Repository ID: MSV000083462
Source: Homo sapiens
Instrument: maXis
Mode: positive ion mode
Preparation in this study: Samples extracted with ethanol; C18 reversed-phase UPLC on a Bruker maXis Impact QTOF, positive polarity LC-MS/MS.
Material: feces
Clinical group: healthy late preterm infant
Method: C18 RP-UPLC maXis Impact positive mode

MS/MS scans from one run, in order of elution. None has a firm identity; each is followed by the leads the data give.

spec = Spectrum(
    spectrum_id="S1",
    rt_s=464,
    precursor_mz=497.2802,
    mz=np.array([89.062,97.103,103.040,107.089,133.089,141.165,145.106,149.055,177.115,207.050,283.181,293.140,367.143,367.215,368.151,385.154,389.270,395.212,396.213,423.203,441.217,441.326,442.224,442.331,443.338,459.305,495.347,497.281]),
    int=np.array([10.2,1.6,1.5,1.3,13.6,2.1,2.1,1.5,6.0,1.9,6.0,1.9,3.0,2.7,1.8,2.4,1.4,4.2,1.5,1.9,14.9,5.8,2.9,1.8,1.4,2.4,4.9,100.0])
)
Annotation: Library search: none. No formula scored well. Losses from the precursor: C4H8 to 441.217. Low-mass fragments fit 141.165 C10H21+, 97.103 C7H13+.

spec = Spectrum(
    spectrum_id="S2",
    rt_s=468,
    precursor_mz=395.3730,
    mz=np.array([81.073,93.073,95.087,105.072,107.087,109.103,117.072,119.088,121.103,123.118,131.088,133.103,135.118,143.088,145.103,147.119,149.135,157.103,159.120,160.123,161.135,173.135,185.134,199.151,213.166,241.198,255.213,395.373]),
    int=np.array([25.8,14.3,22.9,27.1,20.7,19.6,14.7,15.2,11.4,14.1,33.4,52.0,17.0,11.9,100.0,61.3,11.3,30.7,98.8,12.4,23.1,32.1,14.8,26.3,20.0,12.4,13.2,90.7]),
    annotation=["","","C7H11+","C8H9+","C8H11+","C8H13+","","C9H11+","C9H13+","C9H15+","C10H11+","C10H13+","C10H15+","","C11H13+","C11H15+","C11H17+","C12H13+","","","","","C14H17+","C15H19+","C16H21+","C18H25+","C19H27+","precursor"]
)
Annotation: Tentative composition C29H47+. Likely class: Steroids and steroid derivatives. This scan alone may not settle the call. (p = 0.90)

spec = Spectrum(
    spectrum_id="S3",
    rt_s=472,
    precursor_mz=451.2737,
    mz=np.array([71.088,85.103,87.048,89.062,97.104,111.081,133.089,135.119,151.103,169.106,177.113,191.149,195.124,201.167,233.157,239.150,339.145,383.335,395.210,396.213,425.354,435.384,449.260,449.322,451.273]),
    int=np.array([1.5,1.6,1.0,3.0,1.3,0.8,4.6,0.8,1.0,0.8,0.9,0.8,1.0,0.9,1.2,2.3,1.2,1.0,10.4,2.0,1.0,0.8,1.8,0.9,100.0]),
    annotation=["","C6H13+","","C4H9O2+","","C7H11O+","","C10H15+","","","C8H17O4+","","C8H19O5+","","","C10H23O6+","C15H24NaO7+","","C19H32NaO7+ loss of C4H8","","","","","","precursor"]
)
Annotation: Tentative composition C23H40NaO7+. Another ion of the same compound would help confirm this. (p = 0.67)

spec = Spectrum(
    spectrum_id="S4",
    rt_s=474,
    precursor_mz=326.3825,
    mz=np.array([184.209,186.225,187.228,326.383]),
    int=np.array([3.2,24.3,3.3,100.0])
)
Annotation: Ion formula C22H48N+; adduct and structure open. This scan alone may not settle the call.

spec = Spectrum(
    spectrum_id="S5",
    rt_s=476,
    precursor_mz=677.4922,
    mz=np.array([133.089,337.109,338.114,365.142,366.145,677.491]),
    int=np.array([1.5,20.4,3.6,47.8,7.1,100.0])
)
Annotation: Tentative composition C34H70NaO11+. Another ion of the same compound would help confirm this. (p = 0.53)

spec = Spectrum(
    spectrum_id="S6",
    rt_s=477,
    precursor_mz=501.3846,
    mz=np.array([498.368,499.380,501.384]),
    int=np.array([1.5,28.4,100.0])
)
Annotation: Tentative composition C26H54NaO7+. Another ion of the same compound would help confirm this.

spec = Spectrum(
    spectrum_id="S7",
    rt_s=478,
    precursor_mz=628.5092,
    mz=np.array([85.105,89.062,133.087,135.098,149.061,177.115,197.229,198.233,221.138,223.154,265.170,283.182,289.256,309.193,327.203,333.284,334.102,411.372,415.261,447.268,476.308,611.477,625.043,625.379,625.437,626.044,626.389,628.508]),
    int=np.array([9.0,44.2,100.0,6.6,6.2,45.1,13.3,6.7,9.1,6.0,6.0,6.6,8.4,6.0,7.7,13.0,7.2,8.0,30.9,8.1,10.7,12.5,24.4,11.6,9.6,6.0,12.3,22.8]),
    annotation=["","C4H9O2+","C6H13O3+","","C9H9O2+","","C14H29+","","C10H21O5+","C10H23O5+","","","C20H33O+","C14H29O7+","C14H31O8+","","","","","","","C32H67O10+ loss of NH3","","","","","","precursor"]
)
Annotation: Tentative composition C32H70NO10+. This scan alone may not settle the call. (p = 0.70)

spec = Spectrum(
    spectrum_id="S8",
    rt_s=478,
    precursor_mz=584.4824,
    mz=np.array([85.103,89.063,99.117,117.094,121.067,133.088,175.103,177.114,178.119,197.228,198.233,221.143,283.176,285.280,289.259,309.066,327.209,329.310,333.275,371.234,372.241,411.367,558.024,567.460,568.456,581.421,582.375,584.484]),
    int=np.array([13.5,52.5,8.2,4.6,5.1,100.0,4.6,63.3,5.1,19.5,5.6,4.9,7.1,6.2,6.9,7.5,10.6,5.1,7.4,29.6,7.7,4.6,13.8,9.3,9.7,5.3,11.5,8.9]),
    annotation=["C6H13+","","C7H15+","","C8H9O+","C6H13O3+","","C8H17O4+","","C14H29+","","","C12H27O7+","C18H37O2+","","","","","","","","","","","","","",""]
)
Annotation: Tentative composition C30H66NO9+. This scan alone may not settle the call. (p = 0.65).
Ranked candidates for C30H62O9 [M+NH4]+: CCCCCCCCCCCCCCOCCOCCOCCOCCOCCOCCOCCOCCO: 0.31; something else: 0.69

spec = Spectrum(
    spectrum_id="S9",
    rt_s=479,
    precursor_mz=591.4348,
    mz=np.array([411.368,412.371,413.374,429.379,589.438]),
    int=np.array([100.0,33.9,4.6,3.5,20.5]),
    annotation=["C29H47O+","","","",""]
)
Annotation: Tentative composition C35H59O7+. This scan alone may not settle the call. (p = 0.76).
Ranked candidates for C35H58O7 [M+H]+: CCC(CCC(C)C1CCC2C3C(=O)C=C4CC(OC5OC(CO)C(O)C(O)C5O)CCC4(C)C3CCC12C)C(C)C: 0.34; something else: 0.66

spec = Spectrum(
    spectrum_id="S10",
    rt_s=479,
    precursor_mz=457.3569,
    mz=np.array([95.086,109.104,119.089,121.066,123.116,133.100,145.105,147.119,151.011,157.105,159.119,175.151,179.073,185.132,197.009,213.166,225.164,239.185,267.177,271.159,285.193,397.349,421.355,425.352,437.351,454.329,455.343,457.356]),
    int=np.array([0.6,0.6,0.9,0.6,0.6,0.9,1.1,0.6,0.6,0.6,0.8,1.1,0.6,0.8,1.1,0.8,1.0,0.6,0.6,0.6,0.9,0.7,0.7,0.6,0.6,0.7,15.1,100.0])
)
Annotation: Tentative composition C30H47O3+. What was isolated is the M+2 isotope of that ion.

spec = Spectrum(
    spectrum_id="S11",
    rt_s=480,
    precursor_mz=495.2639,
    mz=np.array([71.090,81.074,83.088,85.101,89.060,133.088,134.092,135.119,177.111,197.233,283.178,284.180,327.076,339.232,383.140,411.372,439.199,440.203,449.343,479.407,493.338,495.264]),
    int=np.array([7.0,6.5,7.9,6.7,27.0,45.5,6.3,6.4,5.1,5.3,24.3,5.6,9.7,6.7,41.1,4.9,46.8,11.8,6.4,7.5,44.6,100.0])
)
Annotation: Tentatively tris(4-tert-butylphenyl) phosphate, CC(C)(C)c1ccc(OP(=O)(Oc2ccc(C(C)(C)C)cc2)Oc2ccc(C(C)(C)C)cc2)cc1 (C30H39O4P, [M+H]+).

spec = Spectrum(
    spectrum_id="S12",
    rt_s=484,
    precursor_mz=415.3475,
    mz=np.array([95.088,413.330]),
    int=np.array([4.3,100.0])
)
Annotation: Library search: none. Candidate ion formulas, none certain: C24H47O5+, score 0.19.

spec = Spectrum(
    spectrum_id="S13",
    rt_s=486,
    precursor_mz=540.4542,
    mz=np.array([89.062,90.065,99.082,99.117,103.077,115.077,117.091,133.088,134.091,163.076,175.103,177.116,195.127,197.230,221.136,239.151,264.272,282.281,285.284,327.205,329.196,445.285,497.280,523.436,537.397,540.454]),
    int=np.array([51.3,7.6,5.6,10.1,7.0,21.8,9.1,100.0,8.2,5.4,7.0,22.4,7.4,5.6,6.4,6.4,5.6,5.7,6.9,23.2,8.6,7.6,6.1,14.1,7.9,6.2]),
    annotation=["","","C6H11O+","C7H15+","C5H11O2+","C6H11O2+","C6H13O2+","","","C10H11O2+","","","","","","C10H23O6+","C18H34N+","C18H36NO+","","C14H31O8+","","","","","","precursor"]
)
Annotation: Ion formula C28H62NO8+; adduct and structure open. This scan alone may not settle the call. (p = 0.95)

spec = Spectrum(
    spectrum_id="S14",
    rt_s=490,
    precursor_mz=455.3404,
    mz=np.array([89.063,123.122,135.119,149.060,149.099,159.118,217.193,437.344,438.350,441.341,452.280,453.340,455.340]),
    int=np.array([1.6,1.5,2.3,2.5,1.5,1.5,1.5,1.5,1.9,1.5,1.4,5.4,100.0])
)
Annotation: Tentative composition C24H48NaO6+. Another ion of the same compound would help confirm this.

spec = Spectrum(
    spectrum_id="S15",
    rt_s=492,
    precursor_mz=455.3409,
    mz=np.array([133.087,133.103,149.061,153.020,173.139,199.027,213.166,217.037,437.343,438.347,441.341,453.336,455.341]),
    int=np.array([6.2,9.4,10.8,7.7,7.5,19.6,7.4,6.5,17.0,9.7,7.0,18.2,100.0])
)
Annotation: Tentative composition C24H48NaO6+. Another ion of the same compound would help confirm this.

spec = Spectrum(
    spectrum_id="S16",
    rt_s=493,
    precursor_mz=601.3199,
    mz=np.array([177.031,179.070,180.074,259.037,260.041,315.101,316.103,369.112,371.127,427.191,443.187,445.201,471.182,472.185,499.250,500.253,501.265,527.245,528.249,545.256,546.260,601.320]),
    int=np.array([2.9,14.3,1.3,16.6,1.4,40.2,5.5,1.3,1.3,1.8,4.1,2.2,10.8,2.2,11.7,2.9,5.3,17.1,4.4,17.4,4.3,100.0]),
    annotation=["","","","","","","","","","","","","C20H33NaO9P+","","","","","C24H41NaO9P+ loss of C4H10O","","C24H43NaO10P+ loss of C4H8","","precursor"]
)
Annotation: C28H51NaO10P+; most likely C28H51O10P as [M+Na]+. No structure assigned. This scan alone may not settle the call. (p = 0.74)

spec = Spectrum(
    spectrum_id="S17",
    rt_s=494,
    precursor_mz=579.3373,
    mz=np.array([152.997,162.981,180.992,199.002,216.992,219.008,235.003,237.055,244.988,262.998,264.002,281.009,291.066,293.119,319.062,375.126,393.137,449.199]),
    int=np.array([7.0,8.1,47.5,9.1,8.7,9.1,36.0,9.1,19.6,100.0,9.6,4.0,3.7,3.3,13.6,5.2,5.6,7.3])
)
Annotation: Tentative composition C28H52O10P+. This scan alone may not settle the call.

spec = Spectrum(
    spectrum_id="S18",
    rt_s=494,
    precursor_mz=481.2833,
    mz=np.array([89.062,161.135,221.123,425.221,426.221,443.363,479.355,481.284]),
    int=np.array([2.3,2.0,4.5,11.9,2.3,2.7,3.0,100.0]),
    annotation=["","","","C28H29N2O2+ loss of C4H8","","","","precursor"]
)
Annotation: Tentative composition C32H37N2O2+. This scan alone may not settle the call. (p = 0.70).
Ranked candidates for C32H36N2O2 [M+H]+: 4-[4-(4-butoxyanilino)phenyl]-N-(4-butoxyphenyl)aniline, CCCCOc1ccc(Nc2ccc(-c3ccc(Nc4ccc(OCCCC)cc4)cc3)cc2)cc1: 0.06; CCCCn1c2cc3c(=O)c4c(C)cc(C)cc4n(CCCC)c3cc2c(=O)c2c(C)cc(C)cc21: 0.05; 2,5,9-tributyl-12H-quinolino[2,3-b]acridine-7,14-dione, CCCCc1ccc2[nH]c3cc4c(=O)c5cc(CCCC)ccc5n(CCCC)c4cc3c(=O)c2c1: 0.03; something else: 0.86

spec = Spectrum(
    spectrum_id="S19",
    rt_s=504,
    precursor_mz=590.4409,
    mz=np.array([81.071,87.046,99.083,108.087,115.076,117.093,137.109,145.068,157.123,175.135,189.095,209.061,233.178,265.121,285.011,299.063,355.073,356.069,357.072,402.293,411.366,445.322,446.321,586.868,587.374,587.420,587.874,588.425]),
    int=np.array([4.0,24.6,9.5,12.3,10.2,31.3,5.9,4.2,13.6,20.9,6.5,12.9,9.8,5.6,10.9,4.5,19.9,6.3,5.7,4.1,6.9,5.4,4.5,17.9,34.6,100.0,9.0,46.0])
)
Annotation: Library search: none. No formula scored well. Low-mass fragments fit 137.109 C8H13N2+, 87.046 C4H7O2+.
